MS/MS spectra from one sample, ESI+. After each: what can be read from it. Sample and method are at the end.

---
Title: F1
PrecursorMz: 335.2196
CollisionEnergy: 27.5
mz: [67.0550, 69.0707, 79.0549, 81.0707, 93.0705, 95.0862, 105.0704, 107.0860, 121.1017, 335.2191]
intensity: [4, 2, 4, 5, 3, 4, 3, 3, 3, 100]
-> Likely formula C18H32O4 ([M+Na]+, ion C18H32NaO4+). Confidence 0.73.
Assigned peaks: m/z 67.0550 C5H7+; m/z 69.0707 C5H9+; m/z 79.0549 C6H7+; m/z 81.0707 C6H9+; m/z 93.0705 C7H9+; m/z 95.0862 C7H11+; m/z 105.0704 C8H9+; m/z 107.0860 C8H11+; m/z 121.1017 C9H13+; m/z 335.2191 precursor

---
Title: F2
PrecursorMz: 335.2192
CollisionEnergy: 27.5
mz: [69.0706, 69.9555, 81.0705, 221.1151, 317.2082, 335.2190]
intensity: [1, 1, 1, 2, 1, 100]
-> Likely formula C18H32O4 ([M+Na]+, ion C18H32NaO4+). Confidence 0.74.
Assigned peaks: m/z 69.0706 C5H9+; m/z 81.0705 C6H9+; m/z 221.1151 C11H18NaO3+; m/z 335.2190 precursor

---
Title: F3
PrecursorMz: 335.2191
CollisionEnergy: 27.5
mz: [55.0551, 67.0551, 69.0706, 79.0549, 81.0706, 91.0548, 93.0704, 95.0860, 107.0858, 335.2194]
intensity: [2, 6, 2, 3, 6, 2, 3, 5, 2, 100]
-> Likely formula C18H32O4 ([M+Na]+, ion C18H32NaO4+). Confidence 0.76.
Assigned peaks: m/z 55.0551 C4H7+; m/z 67.0551 C5H7+; m/z 69.0706 C5H9+; m/z 79.0549 C6H7+; m/z 81.0706 C6H9+; m/z 91.0548 C7H7+; m/z 93.0704 C7H9+; m/z 95.0860 C7H11+; m/z 107.0858 C8H11+; m/z 335.2194 precursor

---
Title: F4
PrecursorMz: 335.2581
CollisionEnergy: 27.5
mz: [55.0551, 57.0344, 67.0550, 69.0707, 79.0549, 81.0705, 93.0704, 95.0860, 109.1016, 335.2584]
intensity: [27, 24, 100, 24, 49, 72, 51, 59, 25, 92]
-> Tentatively the lipid MG 18:3 (C21H36O4, [M+H-H2O]+). Confidence 0.60.
Assigned peaks: m/z 55.0551 C4H7+; m/z 57.0344 C3H5O+; m/z 67.0550 C5H7+; m/z 69.0707 C5H9+; m/z 79.0549 C6H7+; m/z 81.0705 C6H9+; m/z 93.0704 C7H9+; m/z 95.0860 C7H11+; m/z 109.1016 C8H13+; m/z 335.2584 precursor

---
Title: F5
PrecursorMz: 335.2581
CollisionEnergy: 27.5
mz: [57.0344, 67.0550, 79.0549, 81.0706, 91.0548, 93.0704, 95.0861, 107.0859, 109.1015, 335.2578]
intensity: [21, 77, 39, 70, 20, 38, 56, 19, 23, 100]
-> Tentatively the lipid MG 18:3 (C21H36O4, [M+H-H2O]+). Confidence 0.60.
Assigned peaks: m/z 57.0344 C3H5O+; m/z 67.0550 C5H7+; m/z 79.0549 C6H7+; m/z 81.0706 C6H9+; m/z 91.0548 C7H7+; m/z 93.0704 C7H9+; m/z 95.0861 C7H11+; m/z 107.0859 C8H11+; m/z 109.1015 C8H13+; m/z 335.2578 precursor

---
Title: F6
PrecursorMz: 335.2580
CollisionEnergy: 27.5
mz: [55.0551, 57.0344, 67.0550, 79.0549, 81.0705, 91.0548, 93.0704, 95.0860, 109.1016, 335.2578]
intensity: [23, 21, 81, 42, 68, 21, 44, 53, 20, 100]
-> Tentatively the lipid MG 18:3 (C21H36O4, [M+H-H2O]+). Confidence 0.60.
Assigned peaks: m/z 55.0551 C4H7+; m/z 57.0344 C3H5O+; m/z 67.0550 C5H7+; m/z 79.0549 C6H7+; m/z 81.0705 C6H9+; m/z 91.0548 C7H7+; m/z 93.0704 C7H9+; m/z 95.0860 C7H11+; m/z 109.1016 C8H13+; m/z 335.2578 precursor

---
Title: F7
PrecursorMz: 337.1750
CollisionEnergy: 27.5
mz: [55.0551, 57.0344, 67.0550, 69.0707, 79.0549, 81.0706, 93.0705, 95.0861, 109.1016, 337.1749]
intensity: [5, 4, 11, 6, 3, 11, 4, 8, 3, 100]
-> Low-mass fragments fit 109.1016 C8H13+, 95.0861 C7H11+, 93.0705 C7H9+.

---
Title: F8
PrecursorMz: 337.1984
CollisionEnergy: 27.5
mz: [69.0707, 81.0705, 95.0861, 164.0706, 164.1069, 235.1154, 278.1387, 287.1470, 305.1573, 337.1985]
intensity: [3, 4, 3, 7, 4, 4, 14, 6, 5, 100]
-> Low-mass fragments fit 164.1069 C10H14NO+, 95.0861 C7H11+, 81.0705 C6H9+.

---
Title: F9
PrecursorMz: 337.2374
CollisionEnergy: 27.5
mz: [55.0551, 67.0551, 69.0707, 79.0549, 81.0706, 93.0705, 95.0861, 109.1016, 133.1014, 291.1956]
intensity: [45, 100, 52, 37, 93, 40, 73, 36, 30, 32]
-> Likely formula C20H32O4 ([M+H]+, ion C20H33O4+). Confidence 0.76.
Assigned peaks: m/z 55.0551 C4H7+; m/z 67.0551 C5H7+; m/z 69.0707 C5H9+; m/z 79.0549 C6H7+; m/z 81.0706 C6H9+; m/z 93.0705 C7H9+; m/z 95.0861 C7H11+; m/z 109.1016 C8H13+; m/z 133.1014 C10H13+; m/z 291.1956 C18H27O3+

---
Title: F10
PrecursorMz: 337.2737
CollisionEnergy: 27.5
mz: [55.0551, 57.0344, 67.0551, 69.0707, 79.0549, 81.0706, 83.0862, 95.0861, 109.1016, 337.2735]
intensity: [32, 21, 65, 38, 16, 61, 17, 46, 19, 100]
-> Probably MG 18:2, C21H38O4, as [M+H-H2O]+. Confidence 0.70.
Assigned peaks: m/z 55.0551 C4H7+; m/z 57.0344 C3H5O+; m/z 67.0551 C5H7+; m/z 69.0707 C5H9+; m/z 79.0549 C6H7+; m/z 81.0706 C6H9+; m/z 83.0862 C6H11+; m/z 95.0861 C7H11+; m/z 109.1016 C8H13+; m/z 337.2735 precursor

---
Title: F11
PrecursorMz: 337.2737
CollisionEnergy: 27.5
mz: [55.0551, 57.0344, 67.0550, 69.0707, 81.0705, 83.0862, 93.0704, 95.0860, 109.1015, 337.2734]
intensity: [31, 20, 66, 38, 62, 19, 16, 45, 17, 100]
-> Probably MG 18:2, C21H38O4, as [M+H-H2O]+. Confidence 0.70.
Assigned peaks: m/z 55.0551 C4H7+; m/z 57.0344 C3H5O+; m/z 67.0550 C5H7+; m/z 69.0707 C5H9+; m/z 81.0705 C6H9+; m/z 83.0862 C6H11+; m/z 93.0704 C7H9+; m/z 95.0860 C7H11+; m/z 109.1015 C8H13+; m/z 337.2734 precursor

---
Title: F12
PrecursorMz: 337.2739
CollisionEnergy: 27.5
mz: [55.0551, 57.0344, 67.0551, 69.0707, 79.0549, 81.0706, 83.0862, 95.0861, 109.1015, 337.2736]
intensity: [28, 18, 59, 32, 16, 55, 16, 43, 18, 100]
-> Probably MG 18:2, C21H38O4, as [M+H-H2O]+. Confidence 0.70.
Assigned peaks: m/z 55.0551 C4H7+; m/z 57.0344 C3H5O+; m/z 67.0551 C5H7+; m/z 69.0707 C5H9+; m/z 79.0549 C6H7+; m/z 81.0706 C6H9+; m/z 83.0862 C6H11+; m/z 95.0861 C7H11+; m/z 109.1015 C8H13+; m/z 337.2736 precursor

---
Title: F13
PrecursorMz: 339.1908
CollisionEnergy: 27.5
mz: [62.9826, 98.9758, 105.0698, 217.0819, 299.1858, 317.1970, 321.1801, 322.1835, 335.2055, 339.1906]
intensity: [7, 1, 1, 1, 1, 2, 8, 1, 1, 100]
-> Losses from the precursor: H2O to 321.1801. Low-mass fragments fit 105.0698 C8H9+.

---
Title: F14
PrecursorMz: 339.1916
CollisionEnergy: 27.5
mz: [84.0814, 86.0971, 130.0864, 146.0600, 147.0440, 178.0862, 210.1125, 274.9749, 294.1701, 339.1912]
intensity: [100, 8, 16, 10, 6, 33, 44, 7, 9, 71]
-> Likely formula C17H26N2O5 ([M+H]+, ion C17H27N2O5+). Confidence 0.82.
Assigned peaks: m/z 84.0814 C5H10N+; m/z 86.0971 C5H12N+; m/z 130.0864 C6H12NO2+; m/z 146.0600 C9H8NO+; m/z 147.0440 C9H7O2+; m/z 178.0862 C10H12NO2+; m/z 210.1125 C11H16NO3+; m/z 294.1701 C16H24NO4+; m/z 339.1912 precursor

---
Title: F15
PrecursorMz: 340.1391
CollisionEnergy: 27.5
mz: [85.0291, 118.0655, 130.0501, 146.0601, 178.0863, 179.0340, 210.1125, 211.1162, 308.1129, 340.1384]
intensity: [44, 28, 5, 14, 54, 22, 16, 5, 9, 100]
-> Ion formula probably C16H22NO7+. Confidence 0.79.
Assigned peaks: m/z 85.0291 C4H5O2+; m/z 118.0655 C8H8N+; m/z 130.0501 C5H8NO3+; m/z 146.0601 C9H8NO+; m/z 178.0863 C10H12NO2+; m/z 179.0340 C9H7O4+; m/z 210.1125 C11H16NO3+; m/z 308.1129 C15H18NO6+; m/z 340.1384 precursor

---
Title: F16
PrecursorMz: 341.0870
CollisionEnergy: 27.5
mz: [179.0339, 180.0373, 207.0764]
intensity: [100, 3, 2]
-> Likely Esculin, O=c1ccc2cc(OC3OC(CO)C(O)C(O)C3O)c(O)cc2o1 or a close isomer (C15H16O9, [M+H]+). Confidence 0.77.
Assigned peaks: m/z 179.0339 C9H7O4+
Candidates for C15H16O9 [M+H]+, with the chance of each: Esculin, O=c1ccc2cc(OC3OC(CO)C(O)C(O)C3O)c(O)cc2o1: 77%; Daphnin, O=c1ccc2ccc(OC3OC(CO)C(O)C(O)C3O)c(O)c2o1: 3%; something else: 20%

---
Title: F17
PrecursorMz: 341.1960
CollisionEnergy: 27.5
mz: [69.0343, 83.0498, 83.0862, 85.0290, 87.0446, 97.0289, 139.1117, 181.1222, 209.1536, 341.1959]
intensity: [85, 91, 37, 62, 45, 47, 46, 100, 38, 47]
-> Ion formula probably C18H29O6+. Confidence 0.78.
Assigned peaks: m/z 69.0343 C4H5O+; m/z 83.0498 C5H7O+; m/z 83.0862 C6H11+; m/z 85.0290 C4H5O2+; m/z 87.0446 C4H7O2+; m/z 97.0289 C5H5O2+; m/z 139.1117 C9H15O+; m/z 181.1222 C11H17O2+; m/z 209.1536 C13H21O2+; m/z 341.1959 precursor

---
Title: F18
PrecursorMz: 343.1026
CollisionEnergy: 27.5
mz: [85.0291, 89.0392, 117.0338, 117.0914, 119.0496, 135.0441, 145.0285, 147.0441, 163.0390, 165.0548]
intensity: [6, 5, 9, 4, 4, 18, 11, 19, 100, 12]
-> [M+H]+ of C15H18O9; a weak lead is Caffeic acid hexoside, O=C(C=Cc1ccc(O)c(O)c1)OC1OC(CO)C(O)C(O)C1O or something close to it. Confidence 0.57.
Assigned peaks: m/z 85.0291 C4H5O2+; m/z 89.0392 C7H5+; m/z 117.0338 C8H5O+; m/z 117.0914 C6H13O2+; m/z 119.0496 C8H7O+; m/z 135.0441 C8H7O2+; m/z 145.0285 C9H5O2+; m/z 147.0441 C9H7O2+; m/z 163.0390 C9H7O3+; m/z 165.0548 C9H9O3+
Candidates for C15H18O9 [M+H]+, with the chance of each: Caffeic acid hexoside, O=C(C=Cc1ccc(O)c(O)c1)OC1OC(CO)C(O)C(O)C1O: 57%; Caffeic acid 3-glucoside, O=C(O)C=Cc1ccc(O)c(OC2OC(CO)C(O)C(O)C2O)c1: 4%; something else: 39%

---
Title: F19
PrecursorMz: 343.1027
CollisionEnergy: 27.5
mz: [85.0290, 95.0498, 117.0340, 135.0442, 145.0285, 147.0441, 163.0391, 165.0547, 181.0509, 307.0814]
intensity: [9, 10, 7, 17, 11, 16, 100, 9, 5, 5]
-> [M+H]+ of C15H18O9; a weak lead is Caffeic acid hexoside, O=C(C=Cc1ccc(O)c(O)c1)OC1OC(CO)C(O)C(O)C1O or something close to it. Confidence 0.56.
Assigned peaks: m/z 85.0290 C4H5O2+; m/z 95.0498 C6H7O+; m/z 117.0340 C8H5O+; m/z 135.0442 C8H7O2+; m/z 145.0285 C9H5O2+; m/z 147.0441 C9H7O2+; m/z 163.0391 C9H7O3+; m/z 165.0547 C9H9O3+; m/z 307.0814 C15H15O7+
Candidates for C15H18O9 [M+H]+, with the chance of each: Caffeic acid hexoside, O=C(C=Cc1ccc(O)c(O)c1)OC1OC(CO)C(O)C(O)C1O: 56%; Caffeic acid 3-glucoside, O=C(O)C=Cc1ccc(O)c(OC2OC(CO)C(O)C(O)C2O)c1: 4%; something else: 40%

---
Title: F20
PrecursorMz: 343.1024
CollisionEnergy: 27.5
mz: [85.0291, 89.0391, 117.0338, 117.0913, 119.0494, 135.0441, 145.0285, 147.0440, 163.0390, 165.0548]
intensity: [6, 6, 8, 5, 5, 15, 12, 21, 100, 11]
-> [M+H]+ of C15H18O9; a weak lead is Caffeic acid hexoside, O=C(C=Cc1ccc(O)c(O)c1)OC1OC(CO)C(O)C(O)C1O or something close to it. Confidence 0.57.
Assigned peaks: m/z 85.0291 C4H5O2+; m/z 89.0391 C7H5+; m/z 117.0338 C8H5O+; m/z 117.0913 C6H13O2+; m/z 119.0494 C8H7O+; m/z 135.0441 C8H7O2+; m/z 145.0285 C9H5O2+; m/z 147.0440 C9H7O2+; m/z 163.0390 C9H7O3+; m/z 165.0548 C9H9O3+
Candidates for C15H18O9 [M+H]+, with the chance of each: Caffeic acid hexoside, O=C(C=Cc1ccc(O)c(O)c1)OC1OC(CO)C(O)C(O)C1O: 57%; Caffeic acid 3-glucoside, O=C(O)C=Cc1ccc(O)c(OC2OC(CO)C(O)C(O)C2O)c1: 4%; something else: 39%

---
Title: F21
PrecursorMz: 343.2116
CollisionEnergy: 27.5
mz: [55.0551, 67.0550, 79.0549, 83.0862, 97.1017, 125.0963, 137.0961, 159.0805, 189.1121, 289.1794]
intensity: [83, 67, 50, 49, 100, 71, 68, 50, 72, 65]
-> Likely formula C18H30O6 ([M+H]+, ion C18H31O6+). Confidence 0.77.
Assigned peaks: m/z 55.0551 C4H7+; m/z 67.0550 C5H7+; m/z 79.0549 C6H7+; m/z 83.0862 C6H11+; m/z 97.1017 C7H13+; m/z 125.0963 C8H13O+; m/z 137.0961 C9H13O+; m/z 159.0805 C11H11O+; m/z 189.1121 C9H17O4+; m/z 289.1794 C18H25O3+

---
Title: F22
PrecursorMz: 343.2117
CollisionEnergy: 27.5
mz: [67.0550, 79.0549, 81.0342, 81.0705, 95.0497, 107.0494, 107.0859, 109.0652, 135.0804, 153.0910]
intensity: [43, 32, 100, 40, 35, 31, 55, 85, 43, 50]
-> Likely formula C18H30O6 ([M+H]+, ion C18H31O6+). Confidence 0.83.
Assigned peaks: m/z 67.0550 C5H7+; m/z 79.0549 C6H7+; m/z 81.0342 C5H5O+; m/z 81.0705 C6H9+; m/z 95.0497 C6H7O+; m/z 107.0494 C7H7O+; m/z 107.0859 C8H11+; m/z 109.0652 C7H9O+; m/z 135.0804 C9H11O+; m/z 153.0910 C9H13O2+

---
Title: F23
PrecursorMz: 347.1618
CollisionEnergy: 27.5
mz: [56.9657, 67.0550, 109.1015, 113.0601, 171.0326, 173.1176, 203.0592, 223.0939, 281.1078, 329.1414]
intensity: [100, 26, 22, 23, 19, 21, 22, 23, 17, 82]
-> Low-mass fragments fit 173.1176 C9H17O3+, 113.0601 C6H9O2+, 109.1015 C8H13+.

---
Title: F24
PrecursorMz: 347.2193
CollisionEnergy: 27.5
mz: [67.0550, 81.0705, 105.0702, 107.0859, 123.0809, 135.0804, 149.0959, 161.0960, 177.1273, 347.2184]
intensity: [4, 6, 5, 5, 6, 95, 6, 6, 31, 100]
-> Ion formula probably C19H32NaO4+. This spectrum alone may not be enough to confirm it. Confidence 0.59.
Assigned peaks: m/z 67.0550 C5H7+; m/z 81.0705 C6H9+; m/z 105.0702 C8H9+; m/z 107.0859 C8H11+; m/z 123.0809 C8H11O+; m/z 135.0804 C9H11O+; m/z 149.0959 C10H13O+; m/z 161.0960 C11H13O+; m/z 177.1273 C12H17O+; m/z 347.2184 precursor

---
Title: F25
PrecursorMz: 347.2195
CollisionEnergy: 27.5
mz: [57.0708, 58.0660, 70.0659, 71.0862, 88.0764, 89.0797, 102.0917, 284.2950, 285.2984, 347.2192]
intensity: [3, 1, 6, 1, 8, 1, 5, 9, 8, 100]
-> Low-mass fragments fit 102.0917 C5H12NO+.

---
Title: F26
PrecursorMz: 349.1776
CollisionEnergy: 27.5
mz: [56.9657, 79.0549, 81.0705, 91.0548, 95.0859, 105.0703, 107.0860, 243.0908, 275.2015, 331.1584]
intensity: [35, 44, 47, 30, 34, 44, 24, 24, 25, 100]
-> Low-mass fragments fit 107.0860 C8H11+, 105.0703 C8H9+, 95.0859 C7H11+, 91.0548 C7H7+, 81.0705 C6H9+. Commonly read as 91.0548 (benzyl or tropylium), though other structures fit.

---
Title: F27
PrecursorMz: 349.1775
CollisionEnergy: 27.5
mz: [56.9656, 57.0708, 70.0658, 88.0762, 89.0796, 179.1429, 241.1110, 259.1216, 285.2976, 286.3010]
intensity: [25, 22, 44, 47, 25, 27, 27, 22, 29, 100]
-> Low-mass fragments fit 88.0762 C4H10NO+.

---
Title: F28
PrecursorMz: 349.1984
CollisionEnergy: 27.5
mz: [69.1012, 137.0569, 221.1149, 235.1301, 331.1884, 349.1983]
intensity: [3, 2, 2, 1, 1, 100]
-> Likely formula C18H30O5 ([M+Na]+, ion C18H30NaO5+). Confidence 0.72.
Assigned peaks: m/z 137.0569 C6H10NaO2+; m/z 221.1149 C11H18NaO3+; m/z 235.1301 C12H20NaO3+; m/z 331.1884 C18H28NaO4+; m/z 349.1983 precursor
Candidates for C18H30O5 [M+Na]+, with the chance of each: 2,3-dinor-15-F2t-IsoP, CCCCCC(O)C=CC1C(O)CC(O)C1CC=CCC(=O)O: 15%; something else: 85%

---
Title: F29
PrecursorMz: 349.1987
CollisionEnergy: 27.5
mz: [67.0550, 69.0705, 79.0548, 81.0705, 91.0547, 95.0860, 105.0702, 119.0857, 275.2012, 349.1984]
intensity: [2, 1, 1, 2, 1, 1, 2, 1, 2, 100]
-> Likely formula C18H30O5 ([M+Na]+, ion C18H30NaO5+). Confidence 0.79.
Assigned peaks: m/z 67.0550 C5H7+; m/z 69.0705 C5H9+; m/z 79.0548 C6H7+; m/z 81.0705 C6H9+; m/z 91.0547 C7H7+; m/z 95.0860 C7H11+; m/z 105.0702 C8H9+; m/z 119.0857 C9H11+; m/z 275.2012 C18H27O2+; m/z 349.1984 precursor

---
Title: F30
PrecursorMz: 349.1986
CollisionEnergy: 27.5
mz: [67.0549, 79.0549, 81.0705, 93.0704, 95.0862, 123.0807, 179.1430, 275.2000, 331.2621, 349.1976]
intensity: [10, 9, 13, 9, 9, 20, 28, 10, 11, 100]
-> Likely formula C18H30O5 ([M+Na]+, ion C18H30NaO5+). Confidence 0.73.
Assigned peaks: m/z 67.0549 C5H7+; m/z 79.0549 C6H7+; m/z 81.0705 C6H9+; m/z 93.0704 C7H9+; m/z 95.0862 C7H11+; m/z 123.0807 C8H11O+; m/z 179.1430 C12H19O+; m/z 349.1976 precursor

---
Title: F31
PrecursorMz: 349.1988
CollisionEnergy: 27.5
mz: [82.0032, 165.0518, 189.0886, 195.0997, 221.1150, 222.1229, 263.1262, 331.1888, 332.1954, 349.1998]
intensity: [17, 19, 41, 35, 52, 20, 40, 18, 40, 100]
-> Ion formula probably C18H30NaO5+. Confidence 0.60.
Assigned peaks: m/z 165.0518 C7H10NaO3+; m/z 189.0886 C10H14NaO2+; m/z 195.0997 C9H16NaO3+; m/z 221.1150 C11H18NaO3+; m/z 263.1262 C13H20NaO4+; m/z 331.1888 C18H28NaO4+; m/z 349.1998 precursor

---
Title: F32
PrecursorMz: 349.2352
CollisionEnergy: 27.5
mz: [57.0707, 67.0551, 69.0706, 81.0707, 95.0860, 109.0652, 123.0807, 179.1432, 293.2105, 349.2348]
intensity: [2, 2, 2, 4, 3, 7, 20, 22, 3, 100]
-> Ion formula probably C19H34NaO4+. Confidence 0.52.
Assigned peaks: m/z 57.0707 C4H9+; m/z 67.0551 C5H7+; m/z 69.0706 C5H9+; m/z 81.0707 C6H9+; m/z 95.0860 C7H11+; m/z 109.0652 C7H9O+; m/z 123.0807 C8H11O+; m/z 179.1432 C12H19O+; m/z 349.2348 precursor

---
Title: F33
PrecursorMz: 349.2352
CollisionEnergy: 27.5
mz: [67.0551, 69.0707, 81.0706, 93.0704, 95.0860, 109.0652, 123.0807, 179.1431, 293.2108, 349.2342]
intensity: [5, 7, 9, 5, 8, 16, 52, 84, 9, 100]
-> Ion formula probably C19H34NaO4+. Confidence 0.52.
Assigned peaks: m/z 67.0551 C5H7+; m/z 69.0707 C5H9+; m/z 81.0706 C6H9+; m/z 93.0704 C7H9+; m/z 95.0860 C7H11+; m/z 109.0652 C7H9O+; m/z 123.0807 C8H11O+; m/z 179.1431 C12H19O+; m/z 293.2108 C18H29O3+; m/z 349.2342 precursor

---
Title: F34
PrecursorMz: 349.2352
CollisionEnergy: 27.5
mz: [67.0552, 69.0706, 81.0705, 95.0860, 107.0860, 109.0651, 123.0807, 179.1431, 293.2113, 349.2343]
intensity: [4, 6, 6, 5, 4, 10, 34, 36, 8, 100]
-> Ion formula probably C19H34NaO4+. Confidence 0.52.
Assigned peaks: m/z 67.0552 C5H7+; m/z 69.0706 C5H9+; m/z 81.0705 C6H9+; m/z 95.0860 C7H11+; m/z 107.0860 C8H11+; m/z 109.0651 C7H9O+; m/z 123.0807 C8H11O+; m/z 179.1431 C12H19O+; m/z 293.2113 C18H29O3+; m/z 349.2343 precursor
